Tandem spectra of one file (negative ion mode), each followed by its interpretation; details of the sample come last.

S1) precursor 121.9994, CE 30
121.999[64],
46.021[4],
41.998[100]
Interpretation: Best ion formula, uncertain: C4N3O2-. This scan alone may not settle the call. Observed at 7.0 min.

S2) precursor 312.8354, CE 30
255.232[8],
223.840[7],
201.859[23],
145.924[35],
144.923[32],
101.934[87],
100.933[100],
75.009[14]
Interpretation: Likely inorganic or metal-containing ion. Estimated probability 0.80. Observed at 7.0 min.

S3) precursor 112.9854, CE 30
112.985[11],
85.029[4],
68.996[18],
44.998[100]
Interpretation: Best ion formula, uncertain: C2F3O2-. Some main peaks are unassigned, so the spectrum may be mixed. Observed at 7.0 min.

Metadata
Sample origin: Mus musculus
Instrument: Thermo Orbitrap Exploris 120
Preparation in this study: Ileal contents extracted with 80% methanol-water by vortex and ultrasonication at low temperature; ACQUITY UPLC HSS T3 column; Thermo Orbitrap Exploris 120, DDA, positive and negative HESI modes; QC injected periodically.
Material: ileal contents
Strain: C57BL/6J
Treatment: sodium fluoride (gavage)
Extract: 80% methanol-water
Time: 8 weeks
Dose: 24 mg/kg
Title: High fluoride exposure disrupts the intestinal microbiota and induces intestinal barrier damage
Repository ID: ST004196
